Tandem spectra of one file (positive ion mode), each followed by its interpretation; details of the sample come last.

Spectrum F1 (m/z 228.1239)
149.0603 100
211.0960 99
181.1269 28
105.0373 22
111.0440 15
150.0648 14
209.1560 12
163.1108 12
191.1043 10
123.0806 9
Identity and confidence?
[M+NH4]+ of C11H14O4, probably 2-(2-Hydroxyethoxy)ethyl benzoate, O=C(OCCOCCO)c1ccccc1. Class: Benzene and substituted derivatives. (p = 0.71). Retention 199 s.
Peaks:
  111.0440 = C6H7O2+ loss of C5H11NO2
  123.0806 = C8H11O+ loss of C3H7NO3
  149.0603 = C9H9O2+ loss of C2H9NO2
  211.0960 = C11H15O4+ loss of NH3
Ranked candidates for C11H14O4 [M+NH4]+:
  2-(2-Hydroxyethoxy)ethyl benzoate, O=C(OCCOCCO)c1ccccc1 0.71
  not listed 0.29

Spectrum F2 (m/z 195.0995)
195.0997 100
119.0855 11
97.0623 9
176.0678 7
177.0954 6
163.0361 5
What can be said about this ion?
Best ion formula, uncertain: C11H15O3+. A better scan would help confirm this. Retention 227 s.

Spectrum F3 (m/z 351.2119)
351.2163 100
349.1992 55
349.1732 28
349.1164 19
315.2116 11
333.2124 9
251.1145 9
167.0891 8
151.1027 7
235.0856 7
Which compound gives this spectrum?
Best ion formula, uncertain: C18H32NaO5+. This ion alone may not settle the call. Retention 212 s.

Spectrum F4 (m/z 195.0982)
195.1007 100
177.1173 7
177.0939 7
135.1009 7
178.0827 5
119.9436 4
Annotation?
Best ion formula, uncertain: C9H16NaO3+. This ion alone may not settle the call. Retention 215 s.

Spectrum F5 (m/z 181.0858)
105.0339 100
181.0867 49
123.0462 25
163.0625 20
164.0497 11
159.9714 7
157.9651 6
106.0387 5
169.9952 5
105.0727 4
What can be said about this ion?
Likely formula C10H12O3 ([M+H]+, ion C10H13O3+). (p = 0.79). Retention 206 s.
Peaks:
  105.0339 = C7H5O+ loss of C3H8O2
  181.0867 = C10H13O3+ (precursor)
Ranked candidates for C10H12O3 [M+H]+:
  2-hydroxypropyl benzoate, CC(O)COC(=O)c1ccccc1 0.35
  Nigrosirpexin F, CC(=O)CCCC1=CC(=O)C(O)=C1 0.08
  not listed 0.57

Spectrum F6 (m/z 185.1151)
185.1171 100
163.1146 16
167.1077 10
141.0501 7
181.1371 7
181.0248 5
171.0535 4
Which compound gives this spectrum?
Best ion formula, uncertain: C10H17O3+. A better scan would help confirm this. Retention 202 s.

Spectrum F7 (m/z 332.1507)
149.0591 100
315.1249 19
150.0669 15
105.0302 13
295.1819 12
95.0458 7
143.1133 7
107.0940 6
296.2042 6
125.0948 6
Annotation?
Ion formula C18H22NO5+; adduct and structure open. A better scan would help confirm this. (p = 0.92). Retention 202 s.
Peaks:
  125.0948 = C8H13O+
  149.0591 = C9H9O2+ loss of C9H13NO3
  315.1249 = C18H19O5+ loss of NH3

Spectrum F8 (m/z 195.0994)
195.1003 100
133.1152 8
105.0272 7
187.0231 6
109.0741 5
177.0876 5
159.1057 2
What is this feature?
Best ion formula, uncertain: C9H16NaO3+. This ion alone may not settle the call. Retention 201 s.

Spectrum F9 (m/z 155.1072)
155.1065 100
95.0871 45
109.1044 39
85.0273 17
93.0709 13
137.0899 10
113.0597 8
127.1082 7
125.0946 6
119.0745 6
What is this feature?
Likely formula C9H14O2 ([M+H]+, ion C9H15O2+). Class: Lactones. A better scan would help confirm this. (p = 0.89). Retention 213 s.
Peaks:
  85.0273 = C4H5O2+ loss of C5H10
  93.0709 = C7H9+ loss of C2H6O2
  95.0871 = C7H11+ loss of C2H4O2
  113.0597 = C6H9O2+ loss of C3H6
  125.0946 = C8H13O+ loss of CH2O
  155.1065 = C9H15O2+ (precursor)
Ranked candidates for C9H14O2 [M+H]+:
  5-pent-1-enyloxolan-2-one, CCCC=CC1CCC(=O)O1 0.14
  5-(3-methylbut-1-enyl)oxolan-2-one, CC(C)C=CC1CCC(=O)O1 0.03
  not listed 0.83

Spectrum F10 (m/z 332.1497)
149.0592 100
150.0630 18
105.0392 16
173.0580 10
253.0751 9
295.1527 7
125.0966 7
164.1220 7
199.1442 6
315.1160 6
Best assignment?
Best ion formula, uncertain: C18H22NO5+. (p = 0.62). Retention 203 s.
Peaks:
  125.0966 = C8H13O+
  149.0592 = C9H9O2+ loss of C9H13NO3
  173.0580 = C11H9O2+ loss of C7H13NO3

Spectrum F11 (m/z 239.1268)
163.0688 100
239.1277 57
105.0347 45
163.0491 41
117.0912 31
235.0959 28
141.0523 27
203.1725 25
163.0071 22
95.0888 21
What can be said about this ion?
Best ion formula, uncertain: C13H19O4+. A better scan would help confirm this. Much of the strong signal is not assigned to this ion. Retention 227 s.

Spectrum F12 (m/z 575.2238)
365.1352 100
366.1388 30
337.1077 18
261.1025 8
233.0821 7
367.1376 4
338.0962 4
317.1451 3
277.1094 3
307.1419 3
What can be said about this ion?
Likely formula C31H36O9 ([M+Na]+, ion C31H36NaO9+). A better scan would help confirm this. (p = 0.73). Retention 208 s.
Peaks:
  233.0821 = C13H13O4+

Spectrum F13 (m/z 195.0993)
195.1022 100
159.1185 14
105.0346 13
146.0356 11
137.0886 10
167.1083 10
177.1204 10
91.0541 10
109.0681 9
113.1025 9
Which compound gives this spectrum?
Best ion formula, uncertain: C11H15O3+. A better scan would help confirm this. Retention 212 s.

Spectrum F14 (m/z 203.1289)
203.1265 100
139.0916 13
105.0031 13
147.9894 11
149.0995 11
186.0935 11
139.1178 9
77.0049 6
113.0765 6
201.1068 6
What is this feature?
Ion formula C10H19O4+; adduct and structure open. A better scan would help confirm this. Retention 211 s.

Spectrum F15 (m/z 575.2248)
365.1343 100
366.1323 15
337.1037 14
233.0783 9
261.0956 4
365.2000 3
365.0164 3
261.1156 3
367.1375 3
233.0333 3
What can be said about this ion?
Likely formula C31H36O9 ([M+Na]+, ion C31H36NaO9+). A better scan would help confirm this. (p = 0.73). Retention 203 s.
Peaks:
  233.0783 = C11H14NaO4+
  365.1343 = C20H22NaO5+

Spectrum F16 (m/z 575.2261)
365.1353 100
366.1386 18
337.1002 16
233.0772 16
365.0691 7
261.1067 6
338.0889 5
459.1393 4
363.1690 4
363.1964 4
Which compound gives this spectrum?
Likely formula C31H36O9 ([M+Na]+, ion C31H36NaO9+). A better scan would help confirm this. (p = 0.73). Retention 205 s.
Peaks:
  233.0772 = C11H14NaO4+
  365.0691 = C20H13O7+

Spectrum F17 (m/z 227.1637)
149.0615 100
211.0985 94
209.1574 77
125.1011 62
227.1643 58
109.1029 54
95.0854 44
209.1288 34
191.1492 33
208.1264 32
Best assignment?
Best ion formula, uncertain: C13H23O3+. Much of the strong signal is not assigned to this ion. Retention 219 s.

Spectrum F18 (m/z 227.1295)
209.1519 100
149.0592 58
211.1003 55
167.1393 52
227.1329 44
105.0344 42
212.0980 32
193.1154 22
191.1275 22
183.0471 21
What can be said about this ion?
Ion formula C12H19O4+; adduct and structure open. A better scan would help confirm this. Much of the strong signal is not assigned to this ion. Retention 223 s.

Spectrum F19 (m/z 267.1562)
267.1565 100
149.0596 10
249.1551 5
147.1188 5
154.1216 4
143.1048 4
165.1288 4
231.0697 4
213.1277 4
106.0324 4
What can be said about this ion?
Best ion formula, uncertain: C15H23O4+. A better scan would help confirm this. Retention 215 s.

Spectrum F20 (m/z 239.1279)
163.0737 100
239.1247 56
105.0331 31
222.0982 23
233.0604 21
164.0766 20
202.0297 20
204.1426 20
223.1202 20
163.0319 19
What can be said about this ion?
Formula candidates: C13H19O4+ (33% of fragment height). Retention 218 s.

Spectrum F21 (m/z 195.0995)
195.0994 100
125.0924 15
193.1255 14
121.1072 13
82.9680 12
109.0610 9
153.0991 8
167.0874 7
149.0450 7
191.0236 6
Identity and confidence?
Best ion formula, uncertain: C11H15O3+. A better scan would help confirm this. Retention 193 s.

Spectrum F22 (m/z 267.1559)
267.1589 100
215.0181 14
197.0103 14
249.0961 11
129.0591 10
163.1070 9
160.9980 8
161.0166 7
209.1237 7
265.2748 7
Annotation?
Best ion formula, uncertain: C15H23O4+. A better scan would help confirm this. Retention 220 s.

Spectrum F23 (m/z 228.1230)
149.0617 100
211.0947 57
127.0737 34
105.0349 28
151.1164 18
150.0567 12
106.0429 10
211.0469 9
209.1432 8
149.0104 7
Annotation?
Best ion formula, uncertain: C11H18NO4+. (p = 0.60). Retention 203 s.
Peaks:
  105.0349 = C7H5O+ loss of C4H13NO3
  127.0737 = C7H11O2+ loss of C4H7NO2
  150.0567 = C8H8NO2+ loss of C3H10O2
  211.0947 = C11H15O4+ loss of NH3

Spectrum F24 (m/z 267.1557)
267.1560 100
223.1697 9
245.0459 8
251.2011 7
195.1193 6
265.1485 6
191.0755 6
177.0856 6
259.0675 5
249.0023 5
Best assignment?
Best ion formula, uncertain: C15H23O4+. A better scan would help confirm this. Retention 226 s.

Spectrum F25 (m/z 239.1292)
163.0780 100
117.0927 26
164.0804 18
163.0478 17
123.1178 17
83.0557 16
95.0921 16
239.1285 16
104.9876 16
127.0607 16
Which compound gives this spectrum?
Ion formula C13H19O4+; adduct and structure open. A better scan would help confirm this. Much of the strong signal is not assigned to this ion. Retention 221 s.

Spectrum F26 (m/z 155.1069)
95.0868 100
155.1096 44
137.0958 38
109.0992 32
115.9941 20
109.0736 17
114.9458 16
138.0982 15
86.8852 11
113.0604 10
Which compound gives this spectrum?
Likely formula C9H14O2 ([M+H]+, ion C9H15O2+). A better scan would help confirm this. (p = 0.83). Retention 214 s.
Peaks:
  95.0868 = C7H11+ loss of C2H4O2
  113.0604 = C6H9O2+ loss of C3H6
  137.0958 = C9H13O+ loss of H2O

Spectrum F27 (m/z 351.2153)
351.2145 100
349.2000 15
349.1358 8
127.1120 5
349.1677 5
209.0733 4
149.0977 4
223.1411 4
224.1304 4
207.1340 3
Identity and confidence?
Best ion formula, uncertain: C18H32NaO5+. This ion alone may not settle the call. Retention 210 s.

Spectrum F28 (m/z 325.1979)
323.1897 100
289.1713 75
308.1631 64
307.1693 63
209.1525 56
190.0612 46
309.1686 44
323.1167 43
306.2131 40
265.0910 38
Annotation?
Best ion formula, uncertain: C18H29O5+. A better scan would help confirm this. Much of the strong signal is not assigned to this ion. Retention 228 s.

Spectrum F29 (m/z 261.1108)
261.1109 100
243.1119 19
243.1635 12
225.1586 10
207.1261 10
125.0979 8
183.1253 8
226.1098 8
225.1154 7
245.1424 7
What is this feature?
Best ion formula, uncertain: C13H18NaO4+. This ion alone may not settle the call. Retention 194 s.

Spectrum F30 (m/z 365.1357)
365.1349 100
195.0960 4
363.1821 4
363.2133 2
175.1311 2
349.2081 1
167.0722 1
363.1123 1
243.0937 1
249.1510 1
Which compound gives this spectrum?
Best ion formula, uncertain: C20H22NaO5+. This ion alone may not settle the call. Retention 222 s.

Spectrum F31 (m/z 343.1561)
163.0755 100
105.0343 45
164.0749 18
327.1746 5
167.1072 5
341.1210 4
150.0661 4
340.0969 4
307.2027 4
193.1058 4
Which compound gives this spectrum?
[M+H]+ of C20H22O5; best candidate, uncertain: Di(propylene glycol) dibenzoate, CC(COCC(C)OC(=O)c1ccccc1)OC(=O)c1ccccc1. A better scan would help confirm this. (p = 0.59). Retention 206 s.
Peaks:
  105.0343 = C7H5O+
  163.0755 = C10H11O2+ loss of C10H12O3
  167.1072 = C10H15O2+ loss of C10H8O3
Ranked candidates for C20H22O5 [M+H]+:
  Di(propylene glycol) dibenzoate, CC(COCC(C)OC(=O)c1ccccc1)OC(=O)c1ccccc1 0.59
  2-(2-benzoyloxypropoxy)propyl benzoate, CC(COC(=O)c1ccccc1)OCC(C)OC(=O)c1ccccc1 0.04
  not listed 0.37

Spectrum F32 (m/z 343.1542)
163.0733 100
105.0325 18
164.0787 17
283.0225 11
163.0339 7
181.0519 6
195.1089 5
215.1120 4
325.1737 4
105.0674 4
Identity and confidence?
Ion formula C20H23O5+; adduct and structure open. Much of the strong signal is not assigned to this ion. Retention 195 s.

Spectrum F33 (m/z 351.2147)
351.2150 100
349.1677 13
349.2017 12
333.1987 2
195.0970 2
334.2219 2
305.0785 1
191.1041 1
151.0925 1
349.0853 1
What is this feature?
Best ion formula, uncertain: C18H32NaO5+. A better scan would help confirm this. Retention 224 s.

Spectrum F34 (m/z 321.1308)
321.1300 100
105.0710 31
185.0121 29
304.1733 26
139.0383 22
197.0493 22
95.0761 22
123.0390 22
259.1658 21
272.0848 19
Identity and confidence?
Unassigned. Retention 216 s.

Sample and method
Species: Homo sapiens
Acquired on: maXis
Extract: 80% methanol
Treatment: decomposition of donor body outdoors
Clinical group: deceased
Method: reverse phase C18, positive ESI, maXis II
Material: skin swab
Study: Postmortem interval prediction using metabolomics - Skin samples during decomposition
